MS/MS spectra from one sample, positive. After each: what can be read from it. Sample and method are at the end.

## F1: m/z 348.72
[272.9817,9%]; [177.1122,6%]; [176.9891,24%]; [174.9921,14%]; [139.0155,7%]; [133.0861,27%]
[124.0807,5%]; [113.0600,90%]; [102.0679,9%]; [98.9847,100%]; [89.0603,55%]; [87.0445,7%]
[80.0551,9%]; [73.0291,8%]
Low-mass fragments fit 113.0600 C6H9O2+, 89.0603 C4H9O2+, 87.0445 C4H7O2+, 73.0291 C3H5O2+. No formula scored well. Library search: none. Retention time: 5.0 min.

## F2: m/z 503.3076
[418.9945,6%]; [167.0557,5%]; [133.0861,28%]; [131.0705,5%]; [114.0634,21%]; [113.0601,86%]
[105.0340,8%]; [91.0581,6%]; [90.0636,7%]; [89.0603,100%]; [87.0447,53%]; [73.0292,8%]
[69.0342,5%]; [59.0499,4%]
Low-mass fragments fit 131.0705 C6H11O3+, 113.0601 C6H9O2+, 89.0603 C4H9O2+, 87.0447 C4H7O2+, 73.0292 C3H5O2+, 69.0342 C4H5O+. No formula scored well. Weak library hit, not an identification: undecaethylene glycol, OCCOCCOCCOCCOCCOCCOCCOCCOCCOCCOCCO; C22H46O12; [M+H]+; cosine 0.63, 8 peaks. Retention time: 5.0 min.

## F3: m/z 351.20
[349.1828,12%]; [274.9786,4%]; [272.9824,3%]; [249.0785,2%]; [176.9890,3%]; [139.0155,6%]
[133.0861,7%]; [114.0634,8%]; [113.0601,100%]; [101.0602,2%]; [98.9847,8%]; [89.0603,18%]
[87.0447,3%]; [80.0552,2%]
Low-mass fragments fit 113.0601 C6H9O2+, 89.0603 C4H9O2+. No formula scored well. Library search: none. Retention time: 4.8 min.

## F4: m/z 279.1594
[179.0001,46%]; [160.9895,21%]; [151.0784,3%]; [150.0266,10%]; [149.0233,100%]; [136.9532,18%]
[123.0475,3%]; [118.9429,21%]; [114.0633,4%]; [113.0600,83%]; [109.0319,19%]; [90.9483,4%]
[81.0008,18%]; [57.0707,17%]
Low-mass fragments fit 113.0600 C6H9O2+, 57.0707 C4H9+. No formula scored well. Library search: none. Retention time: 4.8 min.

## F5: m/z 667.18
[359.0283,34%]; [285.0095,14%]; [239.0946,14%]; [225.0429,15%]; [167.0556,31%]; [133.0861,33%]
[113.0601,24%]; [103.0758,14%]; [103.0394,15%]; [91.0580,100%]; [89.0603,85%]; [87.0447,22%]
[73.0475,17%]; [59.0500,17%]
Low-mass fragments fit 113.0601 C6H9O2+, 103.0758 C5H11O2+, 103.0394 C4H7O3+, 89.0603 C4H9O2+, 87.0447 C4H7O2+, 59.0500 C3H7O+. No formula scored well. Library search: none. Retention time: 4.9 min.

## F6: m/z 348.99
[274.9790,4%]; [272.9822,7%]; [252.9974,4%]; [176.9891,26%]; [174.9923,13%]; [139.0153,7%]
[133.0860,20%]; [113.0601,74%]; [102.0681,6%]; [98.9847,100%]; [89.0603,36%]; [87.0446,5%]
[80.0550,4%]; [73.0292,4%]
Low-mass fragments fit 113.0601 C6H9O2+, 89.0603 C4H9O2+, 87.0446 C4H7O2+. No formula scored well. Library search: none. Retention time: 4.9 min.

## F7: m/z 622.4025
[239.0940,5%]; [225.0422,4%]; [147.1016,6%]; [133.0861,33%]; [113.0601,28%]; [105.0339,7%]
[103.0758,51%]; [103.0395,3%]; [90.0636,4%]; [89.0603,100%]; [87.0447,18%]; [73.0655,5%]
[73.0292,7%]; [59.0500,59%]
Low-mass fragments fit 113.0601 C6H9O2+, 103.0758 C5H11O2+, 89.0603 C4H9O2+, 87.0447 C4H7O2+, 73.0292 C3H5O2+, 59.0500 C3H7O+. No formula scored well. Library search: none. Retention time: 5.0 min.

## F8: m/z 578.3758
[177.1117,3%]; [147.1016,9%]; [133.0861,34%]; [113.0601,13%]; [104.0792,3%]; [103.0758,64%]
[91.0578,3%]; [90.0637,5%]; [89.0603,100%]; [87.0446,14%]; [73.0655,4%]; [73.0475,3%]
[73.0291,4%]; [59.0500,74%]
Low-mass fragments fit 113.0601 C6H9O2+, 103.0758 C5H11O2+, 89.0603 C4H9O2+, 87.0446 C4H7O2+, 59.0500 C3H7O+. No formula scored well. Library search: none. Retention time: 4.9 min.

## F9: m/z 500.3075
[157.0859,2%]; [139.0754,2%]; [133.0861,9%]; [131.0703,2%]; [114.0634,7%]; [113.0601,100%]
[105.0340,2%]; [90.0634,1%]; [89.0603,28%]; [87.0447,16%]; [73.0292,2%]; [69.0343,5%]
Low-mass fragments fit 113.0601 C6H9O2+, 89.0603 C4H9O2+, 87.0447 C4H7O2+. No formula scored well. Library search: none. Retention time: 4.9 min.

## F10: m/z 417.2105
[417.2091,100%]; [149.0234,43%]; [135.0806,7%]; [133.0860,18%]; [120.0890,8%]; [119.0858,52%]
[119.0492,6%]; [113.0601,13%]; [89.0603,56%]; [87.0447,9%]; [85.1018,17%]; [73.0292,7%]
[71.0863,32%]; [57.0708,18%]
Low-mass fragments fit 135.0806 C9H11O+, 119.0858 C9H11+, 113.0601 C6H9O2+, 89.0603 C4H9O2+, 87.0447 C4H7O2+, 85.1018 C6H13+, 73.0292 C3H5O2+, 71.0863 C5H11+. No formula scored well. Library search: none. Retention time: 5.0 min.

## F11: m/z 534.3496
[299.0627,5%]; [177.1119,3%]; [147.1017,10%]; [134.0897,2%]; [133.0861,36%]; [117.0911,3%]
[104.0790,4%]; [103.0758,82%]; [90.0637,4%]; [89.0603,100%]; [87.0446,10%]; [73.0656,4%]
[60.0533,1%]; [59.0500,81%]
Low-mass fragments fit 103.0758 C5H11O2+, 89.0603 C4H9O2+, 87.0446 C4H7O2+, 59.0500 C3H7O+. No formula scored well. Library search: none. Retention time: 4.9 min.

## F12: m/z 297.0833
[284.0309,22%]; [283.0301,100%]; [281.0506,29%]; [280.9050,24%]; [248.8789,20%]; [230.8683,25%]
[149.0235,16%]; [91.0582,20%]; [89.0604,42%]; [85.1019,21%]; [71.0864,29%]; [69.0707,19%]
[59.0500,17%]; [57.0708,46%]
Low-mass fragments fit 89.0604 C4H9O2+, 85.1019 C6H13+, 71.0864 C5H11+, 69.0707 C5H9+, 59.0500 C3H7O+. No formula scored well. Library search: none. Retention time: 5.1 min.

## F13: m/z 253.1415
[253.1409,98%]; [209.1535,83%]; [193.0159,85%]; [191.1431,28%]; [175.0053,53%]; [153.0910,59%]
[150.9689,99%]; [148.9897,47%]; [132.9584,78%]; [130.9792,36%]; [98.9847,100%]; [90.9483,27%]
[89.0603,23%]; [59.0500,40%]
Low-mass fragments fit 89.0603 C4H9O2+, 59.0500 C3H7O+. No formula scored well. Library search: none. Retention time: 5.0 min.

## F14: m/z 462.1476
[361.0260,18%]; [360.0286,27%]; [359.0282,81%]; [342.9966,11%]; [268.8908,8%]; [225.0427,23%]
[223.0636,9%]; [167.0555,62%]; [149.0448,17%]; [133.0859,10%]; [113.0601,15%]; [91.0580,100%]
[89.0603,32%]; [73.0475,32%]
Reads as siloxane background ion. Confidence 0.95. Retention time: 4.8 min.

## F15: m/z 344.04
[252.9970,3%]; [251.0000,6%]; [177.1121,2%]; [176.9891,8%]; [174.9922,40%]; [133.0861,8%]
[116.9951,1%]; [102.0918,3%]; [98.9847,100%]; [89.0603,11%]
Low-mass fragments fit 89.0603 C4H9O2+. No formula scored well. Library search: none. Retention time: 5.0 min.

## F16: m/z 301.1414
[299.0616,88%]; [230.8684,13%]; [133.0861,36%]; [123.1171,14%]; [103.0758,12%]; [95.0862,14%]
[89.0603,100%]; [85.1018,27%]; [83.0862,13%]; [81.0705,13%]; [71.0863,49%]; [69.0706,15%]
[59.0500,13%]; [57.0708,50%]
Low-mass fragments fit 123.1171 C9H15+, 103.0758 C5H11O2+, 95.0862 C7H11+, 89.0603 C4H9O2+, 85.1018 C6H13+, 83.0862 C6H11+, 81.0705 C6H9+, 71.0863 C5H11+, 69.0706 C5H9+, 59.0500 C3H7O+. No formula scored well. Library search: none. Retention time: 4.9 min.

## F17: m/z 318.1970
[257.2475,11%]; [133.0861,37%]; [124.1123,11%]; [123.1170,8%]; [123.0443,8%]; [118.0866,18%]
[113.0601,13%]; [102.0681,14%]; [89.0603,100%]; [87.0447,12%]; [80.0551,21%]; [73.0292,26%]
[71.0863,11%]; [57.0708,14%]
Low-mass fragments fit 124.1123 C8H14N+, 123.1170 C9H15+, 118.0866 C5H12NO2+, 113.0601 C6H9O2+, 89.0603 C4H9O2+, 87.0447 C4H7O2+, 73.0292 C3H5O2+, 71.0863 C5H11+. No formula scored well. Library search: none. Retention time: 4.8 min.

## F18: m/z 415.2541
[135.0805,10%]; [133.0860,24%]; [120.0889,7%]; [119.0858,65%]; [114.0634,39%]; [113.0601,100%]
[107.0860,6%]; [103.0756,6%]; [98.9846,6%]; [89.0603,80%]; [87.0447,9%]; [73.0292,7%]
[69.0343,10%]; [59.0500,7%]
Low-mass fragments fit 119.0858 C9H11+, 113.0601 C6H9O2+, 107.0860 C8H11+, 103.0756 C5H11O2+, 89.0603 C4H9O2+, 87.0447 C4H7O2+, 73.0292 C3H5O2+, 69.0343 C4H5O+, 59.0500 C3H7O+. No formula scored well. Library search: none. Retention time: 4.9 min.

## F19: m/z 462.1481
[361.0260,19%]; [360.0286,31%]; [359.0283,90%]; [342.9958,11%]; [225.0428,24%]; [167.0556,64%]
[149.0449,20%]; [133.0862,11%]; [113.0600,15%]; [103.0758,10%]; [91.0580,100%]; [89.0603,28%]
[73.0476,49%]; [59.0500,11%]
Reads as siloxane background ion. Confidence 0.95. Retention time: 5.0 min.

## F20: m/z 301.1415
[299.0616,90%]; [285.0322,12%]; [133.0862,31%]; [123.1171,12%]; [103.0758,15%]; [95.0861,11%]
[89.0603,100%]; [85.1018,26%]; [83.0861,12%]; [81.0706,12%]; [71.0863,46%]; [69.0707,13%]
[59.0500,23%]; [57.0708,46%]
Low-mass fragments fit 123.1171 C9H15+, 103.0758 C5H11O2+, 95.0861 C7H11+, 89.0603 C4H9O2+, 85.1018 C6H13+, 83.0861 C6H11+, 81.0706 C6H9+, 71.0863 C5H11+, 69.0707 C5H9+, 59.0500 C3H7O+. No formula scored well. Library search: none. Retention time: 5.1 min.

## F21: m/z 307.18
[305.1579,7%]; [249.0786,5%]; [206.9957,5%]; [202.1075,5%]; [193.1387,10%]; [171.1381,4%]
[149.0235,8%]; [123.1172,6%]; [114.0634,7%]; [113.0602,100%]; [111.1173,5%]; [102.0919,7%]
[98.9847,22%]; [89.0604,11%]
Low-mass fragments fit 123.1172 C9H15+, 113.0602 C6H9O2+, 102.0919 C5H12NO+, 89.0604 C4H9O2+. No formula scored well. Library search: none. Retention time: 4.9 min.

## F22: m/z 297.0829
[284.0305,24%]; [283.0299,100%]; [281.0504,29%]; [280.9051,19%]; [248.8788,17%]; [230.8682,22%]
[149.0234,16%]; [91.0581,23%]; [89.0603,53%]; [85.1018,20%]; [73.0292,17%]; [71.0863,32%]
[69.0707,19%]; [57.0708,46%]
Low-mass fragments fit 89.0603 C4H9O2+, 85.1018 C6H13+, 73.0292 C3H5O2+, 71.0863 C5H11+, 69.0707 C5H9+. No formula scored well. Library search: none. Retention time: 4.9 min.

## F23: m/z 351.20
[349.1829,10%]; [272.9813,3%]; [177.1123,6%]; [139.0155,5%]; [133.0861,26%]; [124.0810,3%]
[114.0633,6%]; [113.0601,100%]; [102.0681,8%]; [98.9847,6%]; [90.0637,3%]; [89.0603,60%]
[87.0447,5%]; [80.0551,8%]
Low-mass fragments fit 113.0601 C6H9O2+, 89.0603 C4H9O2+. No formula scored well. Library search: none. Retention time: 5.0 min.

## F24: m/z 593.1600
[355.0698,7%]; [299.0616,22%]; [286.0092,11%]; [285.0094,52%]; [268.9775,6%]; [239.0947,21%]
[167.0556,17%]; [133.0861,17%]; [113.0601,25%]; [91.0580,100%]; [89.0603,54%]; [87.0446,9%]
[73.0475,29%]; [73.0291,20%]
Low-mass fragments fit 113.0601 C6H9O2+, 89.0603 C4H9O2+, 87.0446 C4H7O2+, 73.0291 C3H5O2+. No formula scored well. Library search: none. Retention time: 5.0 min.

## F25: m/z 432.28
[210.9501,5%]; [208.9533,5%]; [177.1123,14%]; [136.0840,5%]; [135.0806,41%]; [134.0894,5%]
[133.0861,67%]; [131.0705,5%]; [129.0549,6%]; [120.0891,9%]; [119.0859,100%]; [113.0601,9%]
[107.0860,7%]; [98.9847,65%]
Low-mass fragments fit 131.0705 C6H11O3+, 129.0549 C6H9O3+, 119.0859 C9H11+, 113.0601 C6H9O2+, 107.0860 C8H11+. No formula scored well. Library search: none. Retention time: 5.0 min.

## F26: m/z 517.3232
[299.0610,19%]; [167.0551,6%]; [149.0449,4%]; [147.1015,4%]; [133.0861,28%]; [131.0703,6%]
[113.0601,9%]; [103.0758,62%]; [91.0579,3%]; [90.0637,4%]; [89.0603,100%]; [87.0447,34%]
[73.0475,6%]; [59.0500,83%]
Low-mass fragments fit 113.0601 C6H9O2+, 103.0758 C5H11O2+, 89.0603 C4H9O2+, 87.0447 C4H7O2+, 59.0500 C3H7O+. No formula scored well. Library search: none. Retention time: 4.9 min.

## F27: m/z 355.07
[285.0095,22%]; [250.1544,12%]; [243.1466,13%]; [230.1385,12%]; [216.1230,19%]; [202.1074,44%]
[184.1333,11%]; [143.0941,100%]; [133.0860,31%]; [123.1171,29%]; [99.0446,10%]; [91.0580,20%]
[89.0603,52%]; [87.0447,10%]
Low-mass fragments fit 123.1171 C9H15+, 99.0446 C5H7O2+, 89.0603 C4H9O2+, 87.0447 C4H7O2+. No formula scored well. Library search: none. Retention time: 5.0 min.

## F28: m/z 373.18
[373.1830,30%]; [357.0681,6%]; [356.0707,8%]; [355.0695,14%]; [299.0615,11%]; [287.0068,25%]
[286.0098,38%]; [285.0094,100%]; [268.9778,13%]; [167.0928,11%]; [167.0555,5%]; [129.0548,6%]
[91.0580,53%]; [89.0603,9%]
Low-mass fragments fit 129.0548 C6H9O3+, 89.0603 C4H9O2+. No formula scored well. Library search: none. Retention time: 4.9 min.

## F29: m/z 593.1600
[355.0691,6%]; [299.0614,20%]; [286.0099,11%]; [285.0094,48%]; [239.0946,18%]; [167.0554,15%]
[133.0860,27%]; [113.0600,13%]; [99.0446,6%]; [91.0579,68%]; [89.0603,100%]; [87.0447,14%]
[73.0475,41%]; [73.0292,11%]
Low-mass fragments fit 113.0600 C6H9O2+, 99.0446 C5H7O2+, 89.0603 C4H9O2+, 87.0447 C4H7O2+, 73.0292 C3H5O2+. No formula scored well. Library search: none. Retention time: 4.8 min.

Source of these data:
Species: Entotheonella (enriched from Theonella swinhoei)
MS platform: Q Exactive
Preparation in this study: Whole sponge extracts and extracts of Entotheonella-enriched cell fractions from differential centrifugation; UPLC-MS/MS or nanoLC-MS/MS on a Q Exactive.
Title: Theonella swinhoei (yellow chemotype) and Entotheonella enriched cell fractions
